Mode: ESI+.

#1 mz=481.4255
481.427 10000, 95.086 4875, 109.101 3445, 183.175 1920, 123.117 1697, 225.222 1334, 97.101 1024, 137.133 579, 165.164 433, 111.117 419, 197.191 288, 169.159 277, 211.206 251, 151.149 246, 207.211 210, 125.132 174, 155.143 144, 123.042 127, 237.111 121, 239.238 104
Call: Best ion formula, uncertain: C30H57O4+. The call may need more than this one scan. Retention 1536 s.
Peak formulas, by exact mass: 481.427 = precursor; 225.222 = C15H29O+; 211.206 = C14H27O+; 207.211 = C15H27+; 197.191 = C13H25O+; 183.175 = C12H23O+; 169.159 = C11H21O+; 165.164 = C12H21+; 151.149 = C11H19+; 137.133 = C10H17+; 123.117 = C9H15+; 111.117 = C8H15+; 109.101 = C8H13+; 97.101 = C7H13+; 95.086 = C7H11+

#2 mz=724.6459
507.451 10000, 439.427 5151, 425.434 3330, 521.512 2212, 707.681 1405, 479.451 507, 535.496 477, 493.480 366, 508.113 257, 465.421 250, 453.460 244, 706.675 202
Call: Composition C44H86NO6+; not identified further. This scan alone may not settle the call. Retention 1536 s.

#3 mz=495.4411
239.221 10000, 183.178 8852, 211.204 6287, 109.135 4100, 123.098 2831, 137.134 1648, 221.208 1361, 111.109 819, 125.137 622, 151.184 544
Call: Composition C31H59O4+; not identified further. This scan alone may not settle the call. Retention 1554 s.

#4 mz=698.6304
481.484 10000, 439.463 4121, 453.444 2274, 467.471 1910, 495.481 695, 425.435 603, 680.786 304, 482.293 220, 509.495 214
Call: Composition C42H84NO6+; not identified further. This scan alone may not settle the call. Retention 1533 s.
Peak formulas, by exact mass: 425.435 = C28H57O2+

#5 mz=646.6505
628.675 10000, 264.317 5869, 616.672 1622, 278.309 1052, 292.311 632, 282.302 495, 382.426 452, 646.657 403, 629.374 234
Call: Best ion formula, uncertain: C43H84NO2+. This scan alone may not settle the call. Some main peaks are unassigned, so the spectrum may be mixed. Retention 1539 s.

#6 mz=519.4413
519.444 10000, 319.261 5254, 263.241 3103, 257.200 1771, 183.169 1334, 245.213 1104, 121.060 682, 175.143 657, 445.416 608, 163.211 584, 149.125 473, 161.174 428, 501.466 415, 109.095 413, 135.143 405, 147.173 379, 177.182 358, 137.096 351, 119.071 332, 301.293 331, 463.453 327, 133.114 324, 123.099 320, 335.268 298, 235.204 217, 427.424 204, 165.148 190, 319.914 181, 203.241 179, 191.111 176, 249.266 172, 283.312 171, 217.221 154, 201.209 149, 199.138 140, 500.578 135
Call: Composition C33H59O4+; not identified further. This scan alone may not settle the call. Retention 1528 s.

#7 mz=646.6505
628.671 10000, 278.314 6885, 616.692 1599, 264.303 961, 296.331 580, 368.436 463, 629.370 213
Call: Composition C43H84NO2+; not identified further. This scan alone may not settle the call. Some main peaks are unassigned, so the spectrum may be mixed. Retention 1530 s.

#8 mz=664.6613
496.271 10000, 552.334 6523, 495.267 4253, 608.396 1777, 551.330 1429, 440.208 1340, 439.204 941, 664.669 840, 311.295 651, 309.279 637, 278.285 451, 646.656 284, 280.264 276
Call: Best ion formula, uncertain: C43H86NO3+. Some main peaks are unassigned, so the spectrum may be mixed. Retention 1531 s.

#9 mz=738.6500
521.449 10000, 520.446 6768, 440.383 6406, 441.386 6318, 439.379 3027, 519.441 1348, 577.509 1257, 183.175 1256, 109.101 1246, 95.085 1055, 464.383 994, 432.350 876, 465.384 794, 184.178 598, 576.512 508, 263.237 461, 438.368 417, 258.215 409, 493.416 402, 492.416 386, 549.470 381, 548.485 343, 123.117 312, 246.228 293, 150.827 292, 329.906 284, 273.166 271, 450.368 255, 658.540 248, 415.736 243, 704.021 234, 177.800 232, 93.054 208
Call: Fragments with one fitting formula: 109.101 C8H13+, 95.085 C7H11+. Retention 1531 s.

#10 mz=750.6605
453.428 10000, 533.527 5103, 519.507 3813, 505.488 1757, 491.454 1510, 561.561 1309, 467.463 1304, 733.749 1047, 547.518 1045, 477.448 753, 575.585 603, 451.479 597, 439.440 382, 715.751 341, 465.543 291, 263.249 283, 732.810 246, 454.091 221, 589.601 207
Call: Composition C46H88NO6+; not identified further. This scan alone may not settle the call. Retention 1545 s.

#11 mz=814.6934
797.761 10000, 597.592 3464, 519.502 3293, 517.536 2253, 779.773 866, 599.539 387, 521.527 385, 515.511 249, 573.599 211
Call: Best ion formula, uncertain: C51H92NO6+. This scan alone may not settle the call. Some main peaks are unassigned, so the spectrum may be mixed. Retention 1548 s.

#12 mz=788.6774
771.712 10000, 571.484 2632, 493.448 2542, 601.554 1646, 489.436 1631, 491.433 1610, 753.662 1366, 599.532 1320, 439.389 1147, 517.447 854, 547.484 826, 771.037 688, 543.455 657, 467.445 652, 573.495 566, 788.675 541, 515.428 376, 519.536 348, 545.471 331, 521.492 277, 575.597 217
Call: Best ion formula, uncertain: C49H90NO6+. Retention 1542 s.

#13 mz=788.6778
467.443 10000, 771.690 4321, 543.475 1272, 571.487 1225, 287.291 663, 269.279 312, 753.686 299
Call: Composition C49H90NO6+; not identified further. This scan alone may not settle the call. Retention 1551 s.

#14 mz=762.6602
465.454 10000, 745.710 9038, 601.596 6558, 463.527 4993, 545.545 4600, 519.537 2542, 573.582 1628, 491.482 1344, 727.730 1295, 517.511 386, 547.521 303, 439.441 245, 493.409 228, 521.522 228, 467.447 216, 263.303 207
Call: Composition C47H88NO6+; not identified further. This scan alone may not settle the call. Retention 1526 s.

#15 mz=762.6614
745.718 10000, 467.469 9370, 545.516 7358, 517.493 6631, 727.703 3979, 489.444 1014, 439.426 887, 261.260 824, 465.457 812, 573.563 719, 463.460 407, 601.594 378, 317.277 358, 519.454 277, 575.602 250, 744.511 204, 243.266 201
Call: Composition C47H88NO6+; not identified further. This scan alone may not settle the call. Some main peaks are unassigned, so the spectrum may be mixed. Retention 1535 s.

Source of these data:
Source: Homo sapiens
Instrument: LTQ Velos ETD
Method: LC-MS/MS lipidomics, positive mode
Material: blood plasma
Project: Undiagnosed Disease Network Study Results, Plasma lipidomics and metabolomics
